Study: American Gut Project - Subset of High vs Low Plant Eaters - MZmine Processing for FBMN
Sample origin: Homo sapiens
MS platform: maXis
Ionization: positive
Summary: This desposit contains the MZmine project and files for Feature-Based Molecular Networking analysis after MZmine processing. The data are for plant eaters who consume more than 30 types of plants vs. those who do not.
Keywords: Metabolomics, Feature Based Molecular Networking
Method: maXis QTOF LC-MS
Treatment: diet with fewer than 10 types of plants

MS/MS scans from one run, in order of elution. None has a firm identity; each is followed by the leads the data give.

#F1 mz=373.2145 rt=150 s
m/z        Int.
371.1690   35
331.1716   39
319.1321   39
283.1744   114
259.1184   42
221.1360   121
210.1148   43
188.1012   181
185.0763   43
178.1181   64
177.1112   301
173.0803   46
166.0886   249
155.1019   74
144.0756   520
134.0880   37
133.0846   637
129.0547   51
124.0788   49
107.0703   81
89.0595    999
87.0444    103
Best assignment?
Likely magnesium adduct ion: MgC11H33N4O8+. Estimated probability 0.58.

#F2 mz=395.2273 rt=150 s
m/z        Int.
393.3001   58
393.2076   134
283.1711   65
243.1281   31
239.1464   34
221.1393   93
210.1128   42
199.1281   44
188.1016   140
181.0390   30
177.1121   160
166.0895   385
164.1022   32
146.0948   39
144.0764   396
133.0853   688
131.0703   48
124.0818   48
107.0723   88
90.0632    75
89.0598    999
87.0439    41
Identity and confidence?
Ion formula probably C18H35O9+. A better scan would help confirm this. Estimated probability 0.79.
Fragment ions: 177.1121 C8H17O4+; 133.0853 C6H13O3+; 131.0703 C6H11O3+; 89.0598 C4H9O2+; 87.0439 C4H7O2+

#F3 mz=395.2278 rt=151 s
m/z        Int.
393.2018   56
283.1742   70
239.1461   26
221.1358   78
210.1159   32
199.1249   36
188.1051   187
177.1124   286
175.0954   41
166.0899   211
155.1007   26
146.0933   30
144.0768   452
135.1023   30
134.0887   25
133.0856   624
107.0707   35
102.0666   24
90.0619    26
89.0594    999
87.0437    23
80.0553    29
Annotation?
Ion formula probably C18H35O9+. A better scan would help confirm this. Estimated probability 0.78.
Fragment ions: 283.1742 C12H27O7+; 177.1124 C8H17O4+; 175.0954 C8H15O4+; 133.0856 C6H13O3+; 89.0594 C4H9O2+

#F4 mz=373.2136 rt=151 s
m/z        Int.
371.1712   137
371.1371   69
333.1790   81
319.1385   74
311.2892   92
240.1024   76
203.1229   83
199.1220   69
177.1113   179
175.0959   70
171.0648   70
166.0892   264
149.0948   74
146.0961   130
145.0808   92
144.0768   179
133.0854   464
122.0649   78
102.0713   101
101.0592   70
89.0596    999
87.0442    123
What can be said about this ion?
Small ions: 146.0961 C10H12N+, 89.0596 C4H9O2+, 87.0442 C4H7O2+. No confident formula. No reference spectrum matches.

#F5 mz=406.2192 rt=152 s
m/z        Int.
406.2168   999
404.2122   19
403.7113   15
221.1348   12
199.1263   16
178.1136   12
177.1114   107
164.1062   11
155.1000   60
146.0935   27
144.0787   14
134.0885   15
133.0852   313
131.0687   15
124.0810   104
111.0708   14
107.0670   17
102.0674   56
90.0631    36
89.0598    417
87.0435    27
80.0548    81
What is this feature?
Small ions: 89.0598 C4H9O2+, 87.0435 C4H7O2+. No confident formula. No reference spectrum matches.

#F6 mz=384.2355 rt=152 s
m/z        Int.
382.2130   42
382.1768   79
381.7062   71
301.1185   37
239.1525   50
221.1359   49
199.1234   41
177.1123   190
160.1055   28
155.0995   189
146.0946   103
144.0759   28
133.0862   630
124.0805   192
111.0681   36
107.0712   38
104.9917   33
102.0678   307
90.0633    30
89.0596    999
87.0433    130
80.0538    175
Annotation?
C18H35NNaO6+; most likely C18H35NO6 as [M+Na]+. No structure assigned. Class: Carboxylic acids and derivatives. Another ion of the same compound would help confirm this. Estimated probability 0.84.
Fragment ions: 177.1123 C8H17O4+; 146.0946 C8H13NNa+; 133.0862 C6H13O3+; 89.0596 C4H9O2+; 87.0433 C4H7O2+

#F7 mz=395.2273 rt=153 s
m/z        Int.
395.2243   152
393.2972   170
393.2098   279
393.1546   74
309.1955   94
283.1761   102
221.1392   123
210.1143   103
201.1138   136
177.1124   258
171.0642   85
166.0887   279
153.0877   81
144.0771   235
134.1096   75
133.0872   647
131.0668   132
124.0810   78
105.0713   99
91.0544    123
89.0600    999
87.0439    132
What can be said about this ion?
Ion formula probably C18H35O9+. A better scan would help confirm this.

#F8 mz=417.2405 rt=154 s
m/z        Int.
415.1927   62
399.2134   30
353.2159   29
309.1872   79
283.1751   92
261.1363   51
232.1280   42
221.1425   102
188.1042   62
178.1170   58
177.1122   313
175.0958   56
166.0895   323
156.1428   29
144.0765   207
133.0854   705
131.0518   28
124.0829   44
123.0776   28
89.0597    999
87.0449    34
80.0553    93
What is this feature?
Likely magnesium adduct ion: MgC13H37N4O9+. Estimated probability 0.59.

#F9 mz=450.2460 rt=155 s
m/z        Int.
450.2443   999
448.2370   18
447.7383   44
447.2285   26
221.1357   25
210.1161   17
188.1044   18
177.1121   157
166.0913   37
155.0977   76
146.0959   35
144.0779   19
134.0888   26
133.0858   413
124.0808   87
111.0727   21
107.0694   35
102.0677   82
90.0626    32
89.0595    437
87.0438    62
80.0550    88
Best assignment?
Small ions: 146.0959 C10H12N+, 133.0858 C6H13O3+, 107.0694 C4H11O3+, 89.0595 C4H9O2+, 87.0438 C4H7O2+. No confident formula. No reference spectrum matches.

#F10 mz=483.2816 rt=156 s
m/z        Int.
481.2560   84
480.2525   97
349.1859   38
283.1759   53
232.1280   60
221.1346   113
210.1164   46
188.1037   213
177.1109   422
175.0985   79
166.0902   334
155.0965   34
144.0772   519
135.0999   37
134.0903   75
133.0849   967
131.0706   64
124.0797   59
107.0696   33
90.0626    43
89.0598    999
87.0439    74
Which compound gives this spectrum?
Small ions: 131.0706 C6H11O3+, 89.0598 C4H9O2+, 87.0439 C4H7O2+. No confident formula. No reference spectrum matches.

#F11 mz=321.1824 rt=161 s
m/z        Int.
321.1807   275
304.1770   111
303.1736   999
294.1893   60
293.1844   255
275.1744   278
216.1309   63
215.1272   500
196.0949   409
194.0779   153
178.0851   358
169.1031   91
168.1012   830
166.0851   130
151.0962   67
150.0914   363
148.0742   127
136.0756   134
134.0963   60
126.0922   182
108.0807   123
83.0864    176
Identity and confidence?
C17H25N2O4+; most likely C17H24N2O4 as [M+H]+. No structure assigned. Estimated probability 0.87.
Fragment ions: 321.1807 C17H25N2O4+ precursor; 293.1844 C16H25N2O3+ loss of CO; 275.1744 C16H23N2O2+ loss of CH2O2; 215.1272 C11H19O4+; 178.0851 C10H12NO2+; 168.1012 C9H14NO2+; 166.0851 C9H12NO2+; 150.0914 C9H12NO+; 136.0756 C8H10NO+; 134.0963 C9H12N+; 108.0807 C7H10N+

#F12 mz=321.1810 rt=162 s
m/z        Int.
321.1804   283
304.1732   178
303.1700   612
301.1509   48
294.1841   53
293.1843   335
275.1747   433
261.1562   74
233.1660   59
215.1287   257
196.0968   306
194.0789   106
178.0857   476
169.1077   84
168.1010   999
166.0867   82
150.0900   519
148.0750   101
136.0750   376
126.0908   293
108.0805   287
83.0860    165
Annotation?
C17H25N2O4+; most likely C17H24N2O4 as [M+H]+. No structure assigned. Estimated probability 0.90.
Fragment ions: 321.1804 C17H25N2O4+ precursor; 303.1700 C17H23N2O3+ loss of H2O; 293.1843 C16H25N2O3+ loss of CO; 275.1747 C16H23N2O2+ loss of CH2O2; 196.0968 C10H14NO3+; 178.0857 C10H12NO2+; 168.1010 C9H14NO2+; 166.0867 C9H12NO2+; 150.0900 C9H12NO+; 148.0750 C9H10NO+; 136.0750 C8H10NO+; 126.0908 C7H12NO+; 108.0805 C7H10N+; 83.0860 C6H11+

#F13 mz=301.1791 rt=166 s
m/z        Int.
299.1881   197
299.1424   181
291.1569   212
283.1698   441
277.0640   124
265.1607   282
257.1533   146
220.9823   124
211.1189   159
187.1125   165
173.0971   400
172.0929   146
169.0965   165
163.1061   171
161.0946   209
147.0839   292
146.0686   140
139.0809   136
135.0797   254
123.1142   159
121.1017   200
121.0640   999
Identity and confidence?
Ion formula C19H25O3+; adduct and structure open.

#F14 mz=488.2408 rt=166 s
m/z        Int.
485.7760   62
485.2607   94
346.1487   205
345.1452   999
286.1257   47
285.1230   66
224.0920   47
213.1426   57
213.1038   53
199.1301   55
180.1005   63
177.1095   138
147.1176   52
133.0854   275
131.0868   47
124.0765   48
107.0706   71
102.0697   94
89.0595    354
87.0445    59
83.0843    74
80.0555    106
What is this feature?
Small ions: 107.0706 C4H11O3+, 89.0595 C4H9O2+, 87.0445 C4H7O2+. No confident formula. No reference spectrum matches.

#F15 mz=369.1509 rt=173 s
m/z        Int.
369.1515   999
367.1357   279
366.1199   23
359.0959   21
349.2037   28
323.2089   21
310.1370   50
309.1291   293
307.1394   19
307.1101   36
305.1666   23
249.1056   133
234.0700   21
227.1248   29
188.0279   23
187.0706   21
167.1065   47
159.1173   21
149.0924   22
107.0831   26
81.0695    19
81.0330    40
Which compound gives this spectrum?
Ion formula probably C16H26NaO8+.

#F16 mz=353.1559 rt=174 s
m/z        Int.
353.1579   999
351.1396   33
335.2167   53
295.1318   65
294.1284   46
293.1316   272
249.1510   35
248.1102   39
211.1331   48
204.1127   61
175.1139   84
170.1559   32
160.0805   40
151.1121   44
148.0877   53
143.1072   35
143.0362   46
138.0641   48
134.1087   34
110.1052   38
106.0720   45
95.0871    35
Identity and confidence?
Ion formula probably C16H26NaO7+. A better scan would help confirm this.

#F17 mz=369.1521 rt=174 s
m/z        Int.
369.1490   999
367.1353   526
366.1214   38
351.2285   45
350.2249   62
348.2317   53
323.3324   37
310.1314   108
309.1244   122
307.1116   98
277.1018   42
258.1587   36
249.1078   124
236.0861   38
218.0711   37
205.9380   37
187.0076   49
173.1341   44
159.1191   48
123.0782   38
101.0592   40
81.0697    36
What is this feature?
Small ions: 81.0697 C6H9+. No confident formula. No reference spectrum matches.

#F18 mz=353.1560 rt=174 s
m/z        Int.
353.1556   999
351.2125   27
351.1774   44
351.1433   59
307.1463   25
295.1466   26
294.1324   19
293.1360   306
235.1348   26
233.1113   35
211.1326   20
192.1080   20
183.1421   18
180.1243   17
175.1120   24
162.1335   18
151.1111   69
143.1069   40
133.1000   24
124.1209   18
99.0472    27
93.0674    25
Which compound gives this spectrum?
Ion formula probably C16H26NaO7+. Estimated probability 0.83.
Fragment ions: 353.1556 C16H26NaO7+ precursor; 293.1360 C14H22NaO5+ loss of C2H4O2; 211.1326 C12H19O3+; 175.1120 C12H15O+; 151.1111 C10H15O+; 143.1069 C8H15O2+; 133.1000 C10H13+

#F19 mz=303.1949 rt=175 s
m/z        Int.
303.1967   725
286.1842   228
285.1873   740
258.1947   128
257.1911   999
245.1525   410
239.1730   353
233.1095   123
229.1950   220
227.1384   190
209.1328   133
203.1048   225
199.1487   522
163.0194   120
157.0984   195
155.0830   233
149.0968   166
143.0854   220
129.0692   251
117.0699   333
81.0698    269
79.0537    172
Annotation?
Precursor loses C2H2O3 to 229.1950. Small ions: 143.0854 C11H11+, 129.0692 C10H9+, 117.0699 C9H9+, 81.0698 C6H9+, 79.0537 C6H7+. No confident formula. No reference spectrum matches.

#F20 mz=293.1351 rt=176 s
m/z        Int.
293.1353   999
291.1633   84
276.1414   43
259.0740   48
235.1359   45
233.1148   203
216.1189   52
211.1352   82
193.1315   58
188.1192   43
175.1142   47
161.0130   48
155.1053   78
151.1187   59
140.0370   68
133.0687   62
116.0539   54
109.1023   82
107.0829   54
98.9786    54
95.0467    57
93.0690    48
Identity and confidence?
Precursor loses C2H4O2 to 233.1148. Small ions: 93.0690 C7H9+. No confident formula. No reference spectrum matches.

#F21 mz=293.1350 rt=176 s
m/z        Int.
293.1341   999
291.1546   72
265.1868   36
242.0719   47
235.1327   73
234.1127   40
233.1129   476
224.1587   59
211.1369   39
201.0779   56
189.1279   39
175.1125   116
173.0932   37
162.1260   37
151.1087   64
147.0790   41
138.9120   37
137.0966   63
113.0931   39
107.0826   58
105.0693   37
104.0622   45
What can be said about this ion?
Ion formula probably C14H22NaO5+.

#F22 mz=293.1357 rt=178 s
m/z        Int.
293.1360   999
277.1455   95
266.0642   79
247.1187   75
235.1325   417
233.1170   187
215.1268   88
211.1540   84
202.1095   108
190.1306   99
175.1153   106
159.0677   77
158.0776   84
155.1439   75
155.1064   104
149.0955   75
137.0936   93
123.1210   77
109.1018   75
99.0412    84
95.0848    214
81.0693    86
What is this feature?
Ion formula probably C14H22NaO5+.
